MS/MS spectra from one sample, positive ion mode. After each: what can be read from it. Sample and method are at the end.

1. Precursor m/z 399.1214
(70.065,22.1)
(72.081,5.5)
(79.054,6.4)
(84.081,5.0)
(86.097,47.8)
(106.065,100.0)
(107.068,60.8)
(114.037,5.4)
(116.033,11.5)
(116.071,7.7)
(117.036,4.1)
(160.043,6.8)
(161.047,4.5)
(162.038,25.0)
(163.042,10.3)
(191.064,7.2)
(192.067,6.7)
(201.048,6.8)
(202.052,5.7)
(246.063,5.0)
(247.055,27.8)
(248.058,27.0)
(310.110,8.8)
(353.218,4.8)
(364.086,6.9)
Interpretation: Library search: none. No confident formula. By mass alone: 116.071 C5H10NO2+, 106.065 C7H8N+, 86.097 C5H12N+, 79.054 C6H7+, 72.081 C4H10N+, 70.065 C4H8N+. Eluted at 487 s.

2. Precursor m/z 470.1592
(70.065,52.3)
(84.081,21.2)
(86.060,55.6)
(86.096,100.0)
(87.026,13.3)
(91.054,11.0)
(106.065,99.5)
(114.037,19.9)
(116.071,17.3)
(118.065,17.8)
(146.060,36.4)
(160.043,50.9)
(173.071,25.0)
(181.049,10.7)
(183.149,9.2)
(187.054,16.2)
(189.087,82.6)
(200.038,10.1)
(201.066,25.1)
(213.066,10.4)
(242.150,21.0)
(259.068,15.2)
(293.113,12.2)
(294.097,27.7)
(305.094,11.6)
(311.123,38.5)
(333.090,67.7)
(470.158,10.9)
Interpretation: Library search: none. Candidate ion formulas, none certain: C20H28N3O8S+ (100% of fragment height). The first would be C20H27N3O8S as [M+H]+. Under C20H28N3O8S+: peaks explained: 333.090 C16H17N2O4S+, 311.123 C14H19N2O6+, 294.097 C14H16NO6+, 293.113 C14H17N2O5+, 242.150 C11H20N3O3+, 213.066 C12H9N2O2+, 201.066 C11H9N2O2+, 200.038 C8H10NO3S+, 189.087 C7H13N2O4+, 183.149 C10H19N2O+, 181.049 C9H9O4+, 173.071 C10H9N2O+, 160.043 C6H10NO2S+, 146.060 C9H8NO+, 118.065 C8H8N+, 116.071 C5H10NO2+, 114.037 C5H8NS+, 106.065 C7H8N+, 91.054 C7H7+, 87.026 C4H7S+, 86.096 C5H12N+, 86.060 C4H8NO+, 84.081 C5H10N+, 70.065 C4H8N+. Eluted at 489 s.

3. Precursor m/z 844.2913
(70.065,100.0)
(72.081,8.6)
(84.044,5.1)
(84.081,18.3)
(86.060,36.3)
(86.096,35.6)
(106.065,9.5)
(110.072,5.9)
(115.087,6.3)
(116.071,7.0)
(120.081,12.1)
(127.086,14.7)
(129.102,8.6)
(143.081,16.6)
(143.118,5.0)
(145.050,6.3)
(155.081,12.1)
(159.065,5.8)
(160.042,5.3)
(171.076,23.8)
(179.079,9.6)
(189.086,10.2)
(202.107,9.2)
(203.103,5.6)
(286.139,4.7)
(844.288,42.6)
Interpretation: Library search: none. No confident formula. By mass alone: 171.076 C7H11N2O3+, 159.065 C7H11O4+, 155.081 C7H11N2O2+, 145.050 C6H9O4+, 143.081 C6H11N2O2+, 129.102 C6H13N2O+, 127.086 C6H11N2O+, 120.081 C8H10N+, 116.071 C5H10NO2+, 115.087 C5H11N2O+, 110.072 C5H8N3+, 106.065 C7H8N+, 86.096 C5H12N+, 86.060 C4H8NO+, 84.081 C5H10N+, 84.044 C4H6NO+, 72.081 C4H10N+, 70.065 C4H8N+. Eluted at 489 s.

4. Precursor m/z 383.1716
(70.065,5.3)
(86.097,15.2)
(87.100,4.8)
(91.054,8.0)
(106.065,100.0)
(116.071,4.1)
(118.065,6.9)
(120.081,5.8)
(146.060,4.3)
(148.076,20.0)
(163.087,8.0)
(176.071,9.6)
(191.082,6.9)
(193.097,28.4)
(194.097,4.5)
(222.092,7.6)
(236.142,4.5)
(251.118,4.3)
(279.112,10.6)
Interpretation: Ion C20H23N4O4+, likely [M+H]+ of C20H22N4O4; structure open. Confidence 0.84. Eluted at 497 s.
Peak assignments: 70.065 C4H8N+; 86.097 C5H12N+; 91.054 C7H7+; 106.065 C7H8N+; 116.071 C5H10NO2+; 118.065 C8H8N+; 120.081 C8H10N+; 146.060 C9H8NO+; 148.076 C9H10NO+; 163.087 C9H11N2O+; 176.071 C10H10NO2+; 191.082 C10H11N2O2+; 193.097 C10H13N2O2+; 194.097 C14H12N+; 222.092 C15H12NO+; 251.118 C16H15N2O+; 279.112 C17H15N2O2+

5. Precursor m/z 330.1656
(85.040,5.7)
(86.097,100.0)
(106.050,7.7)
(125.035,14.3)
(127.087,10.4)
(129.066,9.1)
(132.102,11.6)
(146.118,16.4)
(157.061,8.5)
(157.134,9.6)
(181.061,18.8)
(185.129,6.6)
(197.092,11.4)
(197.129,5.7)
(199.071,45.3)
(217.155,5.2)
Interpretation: Ion formula probably C14H24N3O6+. Confidence 0.81. Eluted at 499 s.
Peak assignments: 85.040 C3H5N2O+; 86.097 C5H12N+; 106.050 C3H8NO3+; 125.035 C5H5N2O2+; 127.087 C6H11N2O+; 129.066 C5H9N2O2+; 132.102 C6H14NO2+; 146.118 C7H16NO2+; 157.061 C6H9N2O3+; 157.134 C8H17N2O+; 181.061 C8H9N2O3+; 185.129 C9H17N2O2+; 197.092 C9H13N2O3+; 197.129 C10H17N2O2+; 199.071 C8H11N2O4+; 217.155 C10H21N2O3+

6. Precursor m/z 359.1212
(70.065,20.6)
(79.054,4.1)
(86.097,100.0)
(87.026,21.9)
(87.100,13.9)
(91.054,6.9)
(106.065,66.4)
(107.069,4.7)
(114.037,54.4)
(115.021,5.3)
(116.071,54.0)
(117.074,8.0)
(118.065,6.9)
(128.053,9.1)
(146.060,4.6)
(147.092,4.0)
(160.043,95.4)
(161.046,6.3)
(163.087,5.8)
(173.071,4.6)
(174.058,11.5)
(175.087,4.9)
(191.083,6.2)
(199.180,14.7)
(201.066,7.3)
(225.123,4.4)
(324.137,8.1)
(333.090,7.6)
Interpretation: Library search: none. No confident formula. By mass alone: 118.065 C8H8N+, 116.071 C5H10NO2+, 106.065 C7H8N+, 91.054 C7H7+, 86.097 C5H12N+, 70.065 C4H8N+. Eluted at 509 s.

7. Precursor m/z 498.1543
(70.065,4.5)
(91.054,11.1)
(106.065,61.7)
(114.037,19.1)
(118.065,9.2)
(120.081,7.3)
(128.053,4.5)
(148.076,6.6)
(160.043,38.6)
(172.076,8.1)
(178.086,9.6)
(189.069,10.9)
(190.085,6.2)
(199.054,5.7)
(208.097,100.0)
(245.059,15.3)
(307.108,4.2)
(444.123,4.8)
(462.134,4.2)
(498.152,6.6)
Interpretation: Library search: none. Candidate ion formulas, none certain: C21H28N3O9S+ (96% of fragment height). By mass alone: 120.081 C8H10N+, 118.065 C8H8N+, 106.065 C7H8N+, 91.054 C7H7+. Eluted at 512 s.

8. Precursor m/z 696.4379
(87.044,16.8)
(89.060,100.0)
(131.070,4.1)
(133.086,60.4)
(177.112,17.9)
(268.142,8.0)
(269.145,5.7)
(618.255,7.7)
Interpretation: [M+NH4]+ of C30H62O16, probably HO-PEG15-OH, OCCOCCOCCOCCOCCOCCOCCOCCOCCOCCOCCOCCOCCOCCOCCO. Class: Organooxygen compounds. Confidence 0.88. Eluted at 512 s.
Peak assignments: 87.044 C4H7O2+; 89.060 C4H9O2+ (*CCOCCO); 131.070 C6H11O3+; 133.086 C6H13O3+ (*CCOCCOCCO); 177.112 C8H17O4+ (*CCOCCOCCOCCO)
Structure candidates for C30H62O16 [M+NH4]+, most likely first: HO-PEG15-OH, OCCOCCOCCOCCOCCOCCOCCOCCOCCOCCOCCOCCOCCOCCOCCO: 0.88; none of these: 0.12

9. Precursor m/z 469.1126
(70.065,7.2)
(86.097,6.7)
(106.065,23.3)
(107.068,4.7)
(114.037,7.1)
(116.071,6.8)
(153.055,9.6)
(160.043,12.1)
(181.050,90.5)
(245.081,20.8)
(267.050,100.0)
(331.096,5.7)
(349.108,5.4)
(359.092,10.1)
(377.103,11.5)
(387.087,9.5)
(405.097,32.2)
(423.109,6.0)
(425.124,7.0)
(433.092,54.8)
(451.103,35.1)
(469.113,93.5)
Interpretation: Ion formula probably C24H21O10+. Confidence 0.79. Eluted at 516 s.
Peak assignments: 153.055 C8H9O3+; 181.050 C9H9O4+; 245.081 C14H13O4+; 267.050 C12H11O7+; 331.096 C21H15O4+; 349.108 C21H17O5+; 359.092 C22H15O5+; 377.103 C22H17O6+; 387.087 C23H15O6+; 405.097 C23H17O7+; 423.109 C23H19O8+; 425.124 C23H21O8+; 433.092 C24H17O8+; 451.103 C24H19O9+; 469.113 precursor

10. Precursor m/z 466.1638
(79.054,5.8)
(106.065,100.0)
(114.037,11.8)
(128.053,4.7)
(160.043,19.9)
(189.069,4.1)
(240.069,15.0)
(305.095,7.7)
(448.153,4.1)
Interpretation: Likely bacampicillin, CCOC(=O)OC(C)OC(=O)C1N2C(=O)C(NC(=O)C(N)c3ccccc3)C2SC1(C)C or a close isomer (C21H27N3O7S, [M+H]+). Confidence 0.82. Eluted at 517 s.
Peak assignments: 79.054 C6H7+; 106.065 C7H8N+; 114.037 C5H8NS+; 128.053 C6H10NS+; 160.043 C6H10NO2S+; 240.069 C11H14NO3S+; 305.095 C15H17N2O3S+; 448.153 C21H26N3O6S+
Structure candidates for C21H27N3O7S [M+H]+, most likely first: bacampicillin, CCOC(=O)OC(C)OC(=O)C1N2C(=O)C(NC(=O)C(N)c3ccccc3)C2SC1(C)C: 0.48; none of these: 0.52

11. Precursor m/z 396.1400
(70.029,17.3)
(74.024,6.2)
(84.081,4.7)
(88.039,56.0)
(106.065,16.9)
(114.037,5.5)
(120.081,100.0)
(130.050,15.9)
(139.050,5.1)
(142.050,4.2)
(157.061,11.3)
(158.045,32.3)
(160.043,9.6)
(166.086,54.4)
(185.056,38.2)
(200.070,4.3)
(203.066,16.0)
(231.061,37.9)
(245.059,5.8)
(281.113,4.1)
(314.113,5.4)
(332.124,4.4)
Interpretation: [M+H]+ of C17H21N3O8; a weak lead is Asp-Asp-Phe, NC(CC(=O)O)C(=O)NC(CC(=O)O)C(=O)NC(Cc1ccccc1)C(=O)O or something close to it. Confidence 0.51. Eluted at 519 s.
Peak assignments: 70.029 C3H4NO+; 74.024 C2H4NO2+; 84.081 C5H10N+; 88.039 C3H6NO2+; 106.065 C7H8N+; 120.081 C8H10N+; 130.050 C5H8NO3+; 139.050 C6H7N2O2+; 142.050 C6H8NO3+; 157.061 C6H9N2O3+; 158.045 C6H8NO4+; 166.086 C9H12NO2+; 185.056 C7H9N2O4+; 200.070 C12H10NO2+; 203.066 C7H11N2O5+; 231.061 C8H11N2O6+; 281.113 C13H17N2O5+; 314.113 C16H16N3O4+; 332.124 C16H18N3O5+
Structure candidates for C17H21N3O8 [M+H]+, most likely first: NC(CC(=O)NC(CC(=O)O)C(=O)NC(Cc1ccccc1)C(=O)O)C(=O)O: 0.20; Asp-Asp-Phe, NC(CC(=O)O)C(=O)NC(CC(=O)O)C(=O)NC(Cc1ccccc1)C(=O)O: 0.16; none of these: 0.64

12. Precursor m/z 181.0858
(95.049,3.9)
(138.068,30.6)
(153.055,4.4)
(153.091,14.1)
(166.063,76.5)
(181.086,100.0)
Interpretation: Ion C10H13O3+, likely [M+H]+ of C10H12O3; structure open. Confidence 0.84. Eluted at 520 s.
Peak assignments: 95.049 C6H7O+; 138.068 C8H10O2+•; 153.055 C8H9O3+; 153.091 C9H13O2+; 166.063 C9H10O3+•; 181.086 precursor

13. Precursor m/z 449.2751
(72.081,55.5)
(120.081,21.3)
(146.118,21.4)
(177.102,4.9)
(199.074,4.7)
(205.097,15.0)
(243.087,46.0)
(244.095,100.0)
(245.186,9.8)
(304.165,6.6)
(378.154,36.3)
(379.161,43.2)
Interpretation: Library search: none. No confident formula. By mass alone: 146.118 C7H16NO2+, 120.081 C8H10N+, 72.081 C4H10N+. Eluted at 520 s.

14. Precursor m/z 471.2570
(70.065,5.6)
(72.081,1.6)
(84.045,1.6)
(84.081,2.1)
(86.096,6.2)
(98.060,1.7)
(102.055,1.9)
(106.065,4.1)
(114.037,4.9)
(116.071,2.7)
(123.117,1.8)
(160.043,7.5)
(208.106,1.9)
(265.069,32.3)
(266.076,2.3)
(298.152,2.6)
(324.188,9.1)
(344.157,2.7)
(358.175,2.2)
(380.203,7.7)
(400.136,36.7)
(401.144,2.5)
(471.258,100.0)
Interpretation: Ion formula probably C20H35N6O7+. This spectrum alone may not be enough to confirm it. Confidence 0.55. Eluted at 521 s.
Peak assignments: 70.065 C4H8N+; 72.081 C4H10N+; 84.045 C4H6NO+; 84.081 C5H10N+; 86.096 C5H12N+; 98.060 C5H8NO+; 102.055 C4H8NO2+; 106.065 C7H8N+; 116.071 C5H10NO2+; 123.117 C9H15+; 265.069 C11H11N3O5+•; 266.076 C11H12N3O5+; 324.188 C11H26N5O6+; 344.157 C13H22N5O6+; 358.175 C19H24N3O4+; 471.258 precursor

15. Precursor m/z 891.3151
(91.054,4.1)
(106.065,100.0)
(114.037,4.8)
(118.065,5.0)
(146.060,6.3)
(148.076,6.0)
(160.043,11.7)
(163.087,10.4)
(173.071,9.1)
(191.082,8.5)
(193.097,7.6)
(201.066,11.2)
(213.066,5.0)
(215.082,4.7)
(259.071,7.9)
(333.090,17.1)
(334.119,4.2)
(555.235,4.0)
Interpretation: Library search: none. No confident formula. By mass alone: 118.065 C8H8N+, 106.065 C7H8N+. Eluted at 523 s.

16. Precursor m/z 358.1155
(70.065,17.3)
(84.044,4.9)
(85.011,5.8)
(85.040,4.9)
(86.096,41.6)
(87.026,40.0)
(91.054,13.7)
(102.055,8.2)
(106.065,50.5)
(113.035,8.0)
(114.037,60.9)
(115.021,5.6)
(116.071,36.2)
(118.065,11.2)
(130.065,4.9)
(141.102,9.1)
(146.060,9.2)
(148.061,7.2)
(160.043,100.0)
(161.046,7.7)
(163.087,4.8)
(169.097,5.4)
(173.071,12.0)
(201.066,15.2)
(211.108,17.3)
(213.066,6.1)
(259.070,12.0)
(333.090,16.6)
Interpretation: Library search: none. No confident formula. By mass alone: 169.097 C8H13N2O2+, 148.061 C5H10NO4+, 141.102 C7H13N2O+, 118.065 C8H8N+, 116.071 C5H10NO2+, 113.035 C4H5N2O2+, 106.065 C7H8N+, 102.055 C4H8NO2+, 91.054 C7H7+, 86.096 C5H12N+, 70.065 C4H8N+. Eluted at 523 s.

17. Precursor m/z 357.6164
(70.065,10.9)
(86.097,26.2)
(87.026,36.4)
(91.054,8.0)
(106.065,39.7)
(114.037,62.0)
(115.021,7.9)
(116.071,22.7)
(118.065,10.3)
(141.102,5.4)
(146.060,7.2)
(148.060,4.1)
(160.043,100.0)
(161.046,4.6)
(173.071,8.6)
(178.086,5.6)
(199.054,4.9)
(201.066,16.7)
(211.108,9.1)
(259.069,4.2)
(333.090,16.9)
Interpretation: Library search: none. No confident formula. By mass alone: 141.102 C7H13N2O+, 118.065 C8H8N+, 116.071 C5H10NO2+, 106.065 C7H8N+, 91.054 C7H7+, 86.097 C5H12N+, 70.065 C4H8N+. Eluted at 524 s.

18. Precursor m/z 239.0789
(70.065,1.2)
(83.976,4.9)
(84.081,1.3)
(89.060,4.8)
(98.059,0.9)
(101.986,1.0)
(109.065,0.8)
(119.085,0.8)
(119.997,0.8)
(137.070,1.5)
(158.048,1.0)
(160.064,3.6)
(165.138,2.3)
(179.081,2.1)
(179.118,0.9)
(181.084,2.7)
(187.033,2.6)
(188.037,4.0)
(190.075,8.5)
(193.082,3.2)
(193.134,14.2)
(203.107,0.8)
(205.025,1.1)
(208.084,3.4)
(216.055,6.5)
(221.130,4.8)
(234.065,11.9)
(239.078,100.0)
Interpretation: Ion formula C12H12N2NaO2+; adduct and structure open. Another ion of the same compound would help confirm this. Eluted at 533 s.

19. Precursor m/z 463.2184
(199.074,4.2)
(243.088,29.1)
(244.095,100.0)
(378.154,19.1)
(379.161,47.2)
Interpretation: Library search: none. Candidate ion formulas, none certain: C22H31N4O7+ (94% of fragment height). Eluted at 535 s.

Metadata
Organism or sample type: Ampelomyces
Acquired on: Q Exactive
Time: 1 month
Method: Scherzo column, positive ESI, Q Exactive
Material: fungal Filtrate
Extract: methanol-water (1:1)
Title: Tomato Endophyte Positive Mode
Accession: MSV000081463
